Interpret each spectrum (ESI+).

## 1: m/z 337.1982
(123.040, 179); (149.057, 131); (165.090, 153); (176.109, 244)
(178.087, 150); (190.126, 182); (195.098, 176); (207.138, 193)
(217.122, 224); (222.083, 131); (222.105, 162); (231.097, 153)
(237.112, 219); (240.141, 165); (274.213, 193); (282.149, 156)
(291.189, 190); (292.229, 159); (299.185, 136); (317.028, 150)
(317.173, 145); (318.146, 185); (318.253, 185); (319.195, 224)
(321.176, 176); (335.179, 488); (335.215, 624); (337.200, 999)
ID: Ion formula probably C17H30NaO5+. The call may need more than this one scan. tR 226 s.

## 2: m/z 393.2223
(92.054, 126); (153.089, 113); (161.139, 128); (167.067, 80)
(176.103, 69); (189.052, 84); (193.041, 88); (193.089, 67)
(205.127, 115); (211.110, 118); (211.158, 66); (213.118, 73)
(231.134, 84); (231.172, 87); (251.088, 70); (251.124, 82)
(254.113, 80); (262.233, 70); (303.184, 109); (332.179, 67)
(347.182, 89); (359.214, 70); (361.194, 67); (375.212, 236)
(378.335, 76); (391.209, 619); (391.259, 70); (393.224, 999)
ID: Ion formula probably C20H34NaO6+. This scan alone may not settle the call. tR 229 s.

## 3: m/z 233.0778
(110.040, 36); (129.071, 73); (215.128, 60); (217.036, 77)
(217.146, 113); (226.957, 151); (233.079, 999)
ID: Ion formula C11H14NaO4+; adduct and structure open. This scan alone may not settle the call. tR 236 s.

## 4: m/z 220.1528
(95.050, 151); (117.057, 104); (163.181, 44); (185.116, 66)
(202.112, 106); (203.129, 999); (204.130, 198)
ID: Fragment formulas: 203.129 C10H19O4+, 185.116 C10H17O3+, 95.050 C6H7O+. Ion formula probably C10H22NO4+. (p = 0.73). tR 236 s.
Candidates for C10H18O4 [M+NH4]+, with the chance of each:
  CC1(CCC2(C)OCCO2)OCCO1 0.12
  something else 0.88

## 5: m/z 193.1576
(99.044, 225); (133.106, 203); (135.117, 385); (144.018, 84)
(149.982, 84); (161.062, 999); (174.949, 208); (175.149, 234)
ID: Fragments: 175.149 C13H19+, 135.117 C10H15+. Likely formula C13H20O ([M+H]+, ion C13H21O+). tR 239 s.

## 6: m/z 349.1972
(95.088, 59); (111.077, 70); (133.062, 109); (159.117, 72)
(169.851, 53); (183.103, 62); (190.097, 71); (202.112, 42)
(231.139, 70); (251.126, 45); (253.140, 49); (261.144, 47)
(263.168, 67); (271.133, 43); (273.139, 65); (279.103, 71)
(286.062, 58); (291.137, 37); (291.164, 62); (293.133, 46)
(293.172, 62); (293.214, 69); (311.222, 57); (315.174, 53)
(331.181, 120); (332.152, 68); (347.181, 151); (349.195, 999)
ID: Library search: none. Formula: undetermined. Mass differences fit C4H8 to 293.133. By mass alone: 159.117 C12H15+. tR 243 s.

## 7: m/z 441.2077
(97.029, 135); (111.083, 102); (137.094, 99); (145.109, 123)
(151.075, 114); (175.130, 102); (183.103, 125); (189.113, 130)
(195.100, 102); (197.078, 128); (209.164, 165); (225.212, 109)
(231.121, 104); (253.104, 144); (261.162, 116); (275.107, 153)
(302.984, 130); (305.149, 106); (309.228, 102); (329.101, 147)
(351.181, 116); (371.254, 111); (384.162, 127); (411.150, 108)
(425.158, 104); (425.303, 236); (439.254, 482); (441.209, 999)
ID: Ion formula C20H34NaO9+; adduct and structure open. Another ion of the same compound would help confirm this. tR 246 s.

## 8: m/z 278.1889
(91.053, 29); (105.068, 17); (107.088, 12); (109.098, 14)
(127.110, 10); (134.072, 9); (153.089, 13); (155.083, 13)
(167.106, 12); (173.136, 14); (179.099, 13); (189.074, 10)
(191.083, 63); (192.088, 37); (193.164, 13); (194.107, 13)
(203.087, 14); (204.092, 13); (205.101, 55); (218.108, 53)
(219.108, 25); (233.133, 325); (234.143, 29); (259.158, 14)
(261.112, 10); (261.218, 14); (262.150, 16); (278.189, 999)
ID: Ion formula C20H24N+; adduct and structure open. This scan alone may not settle the call. (p = 0.96). tR 250 s.

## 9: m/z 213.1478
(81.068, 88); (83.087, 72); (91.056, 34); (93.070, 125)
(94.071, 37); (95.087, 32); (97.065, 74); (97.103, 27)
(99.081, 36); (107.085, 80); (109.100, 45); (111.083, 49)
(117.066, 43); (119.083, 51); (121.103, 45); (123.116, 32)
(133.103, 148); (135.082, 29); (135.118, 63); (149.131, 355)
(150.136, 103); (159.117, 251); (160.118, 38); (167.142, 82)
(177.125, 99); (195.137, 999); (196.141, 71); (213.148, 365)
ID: Likely formula C12H20O3 ([M+H]+, ion C12H21O3+). This scan alone may not settle the call. (p = 0.73). tR 251 s.

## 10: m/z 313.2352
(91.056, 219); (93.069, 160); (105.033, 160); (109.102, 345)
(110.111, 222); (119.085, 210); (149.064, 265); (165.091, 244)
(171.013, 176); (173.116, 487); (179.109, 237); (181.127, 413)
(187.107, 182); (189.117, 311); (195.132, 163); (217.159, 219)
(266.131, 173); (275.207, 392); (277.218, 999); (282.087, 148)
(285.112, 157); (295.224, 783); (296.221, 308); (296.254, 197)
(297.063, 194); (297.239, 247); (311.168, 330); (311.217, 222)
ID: Fragment formulas: 295.224 C18H31O3+, 173.116 C9H17O3+, 165.091 C10H13O2+, 109.102 C8H13+. Ion formula probably C18H33O4+. Much of the strong signal is not assigned to this ion. tR 254 s.

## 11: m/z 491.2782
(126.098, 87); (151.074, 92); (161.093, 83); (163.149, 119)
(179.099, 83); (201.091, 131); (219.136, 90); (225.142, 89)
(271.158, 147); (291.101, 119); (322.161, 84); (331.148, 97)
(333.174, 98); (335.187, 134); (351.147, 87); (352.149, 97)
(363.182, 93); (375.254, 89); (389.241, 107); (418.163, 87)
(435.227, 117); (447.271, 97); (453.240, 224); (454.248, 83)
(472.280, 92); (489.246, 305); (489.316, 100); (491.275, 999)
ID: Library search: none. Formula: undetermined. By mass alone: 163.149 C12H19+. tR 258 s.

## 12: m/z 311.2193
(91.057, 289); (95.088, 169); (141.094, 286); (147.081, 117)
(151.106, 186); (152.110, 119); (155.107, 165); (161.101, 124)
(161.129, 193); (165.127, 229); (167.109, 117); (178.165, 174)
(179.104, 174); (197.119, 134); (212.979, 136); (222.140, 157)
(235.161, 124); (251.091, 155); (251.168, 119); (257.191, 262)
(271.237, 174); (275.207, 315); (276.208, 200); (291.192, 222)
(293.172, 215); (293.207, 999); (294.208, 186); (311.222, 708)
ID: Ion formula probably C18H31O4+. This scan alone may not settle the call. tR 266 s.

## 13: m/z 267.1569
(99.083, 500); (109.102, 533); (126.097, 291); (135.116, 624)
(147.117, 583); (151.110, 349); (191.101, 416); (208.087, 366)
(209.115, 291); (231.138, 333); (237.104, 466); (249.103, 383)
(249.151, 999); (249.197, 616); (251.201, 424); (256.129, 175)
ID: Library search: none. Formula: undetermined. Mass differences fit C5H8O4 to 135.116. By mass alone: 135.116 C10H15+, 109.102 C8H13+. tR 268 s.

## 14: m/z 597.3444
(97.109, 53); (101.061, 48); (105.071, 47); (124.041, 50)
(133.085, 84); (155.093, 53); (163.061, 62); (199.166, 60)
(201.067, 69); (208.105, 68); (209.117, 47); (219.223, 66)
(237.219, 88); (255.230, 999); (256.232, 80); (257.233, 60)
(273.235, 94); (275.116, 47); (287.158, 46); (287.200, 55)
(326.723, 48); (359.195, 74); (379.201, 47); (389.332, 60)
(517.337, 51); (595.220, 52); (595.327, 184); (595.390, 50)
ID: Ion formula probably C28H53O13+. This scan alone may not settle the call. (p = 0.90). tR 269 s.
Candidates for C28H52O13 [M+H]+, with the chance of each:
  COC(=O)CCCCCCCCCCCCCCOC1OC(CO)C(OC2OC(CO)C(O)C(O)C2O)C(O)C1O 0.11
  CC(CCCCCCCCCCCCCC(=O)O)OC1OC(CO)C(O)C(O)C1OC1OC(CO)C(O)C(O)C1O 0.09
  COC(=O)CCCCCCCCCCCCCCOC1OC(COC2OC(CO)C(O)C(O)C2O)C(O)C(O)C1O 0.08
  O=C(O)CCCCCCCCCCCCCCCOC1OC(CO)C(O)C(O)C1OC1OC(CO)C(O)C(O)C1O 0.05
  CCCCCCCC(O)C(CCCCCC)C(=O)OCC1OC(OC2OC(CO)C(O)C(O)C2O)C(O)C(O)C1O 0.04
  something else 0.63

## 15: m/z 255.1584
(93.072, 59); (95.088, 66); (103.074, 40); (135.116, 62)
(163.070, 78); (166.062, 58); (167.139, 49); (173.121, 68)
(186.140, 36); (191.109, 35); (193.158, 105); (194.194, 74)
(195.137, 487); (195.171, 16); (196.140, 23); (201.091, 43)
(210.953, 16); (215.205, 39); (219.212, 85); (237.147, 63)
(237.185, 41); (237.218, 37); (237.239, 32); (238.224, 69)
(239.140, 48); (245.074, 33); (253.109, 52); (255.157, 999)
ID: Main product ions: 237.147 C14H21O3+, 195.137 C12H19O2+, 193.158 C13H21O+, 135.116 C10H15+, 103.074 C5H11O2+. Ion formula probably C14H23O4+. (p = 0.64). tR 272 s.

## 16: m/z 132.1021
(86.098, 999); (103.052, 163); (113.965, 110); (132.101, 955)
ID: Ion formula C6H14NO2+; adduct and structure open. tR 272 s.

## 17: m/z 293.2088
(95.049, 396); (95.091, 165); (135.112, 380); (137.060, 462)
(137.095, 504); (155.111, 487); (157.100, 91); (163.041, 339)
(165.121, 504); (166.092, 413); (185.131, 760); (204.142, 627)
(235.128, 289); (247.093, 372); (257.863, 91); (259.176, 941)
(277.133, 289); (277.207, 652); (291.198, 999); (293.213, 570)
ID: Ion formula probably C18H29O3+. This scan alone may not settle the call. Much of the strong signal is not assigned to this ion. tR 273 s.

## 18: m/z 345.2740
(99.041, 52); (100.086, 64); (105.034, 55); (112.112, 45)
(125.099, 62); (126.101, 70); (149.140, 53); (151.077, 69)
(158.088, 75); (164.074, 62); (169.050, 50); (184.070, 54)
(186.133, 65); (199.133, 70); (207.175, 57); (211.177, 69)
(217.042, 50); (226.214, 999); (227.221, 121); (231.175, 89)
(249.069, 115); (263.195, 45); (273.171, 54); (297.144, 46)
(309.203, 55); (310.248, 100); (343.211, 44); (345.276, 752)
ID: Ion formula probably C18H37N2O4+. This scan alone may not settle the call. tR 274 s.

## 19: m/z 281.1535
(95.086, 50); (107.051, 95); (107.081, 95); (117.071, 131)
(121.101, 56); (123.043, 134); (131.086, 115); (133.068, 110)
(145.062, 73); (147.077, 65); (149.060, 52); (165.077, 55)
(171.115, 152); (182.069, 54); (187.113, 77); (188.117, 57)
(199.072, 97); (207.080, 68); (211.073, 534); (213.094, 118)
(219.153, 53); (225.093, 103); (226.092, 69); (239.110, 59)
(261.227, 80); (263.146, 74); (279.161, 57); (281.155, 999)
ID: Main product ions: 123.043 C7H7O2+, 117.071 C9H9+. Ion formula probably C19H21O2+. tR 275 s.

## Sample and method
Organism: Homo sapiens
Mass spectrometer: maXis
Preparation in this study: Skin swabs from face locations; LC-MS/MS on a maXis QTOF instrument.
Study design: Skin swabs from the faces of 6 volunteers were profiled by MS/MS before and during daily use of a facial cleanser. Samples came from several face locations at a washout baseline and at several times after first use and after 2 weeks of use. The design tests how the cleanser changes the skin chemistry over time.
Treatment: no cleanser (washout, water only)
Time: end of washout, week 4
Material: facial skin swab
Data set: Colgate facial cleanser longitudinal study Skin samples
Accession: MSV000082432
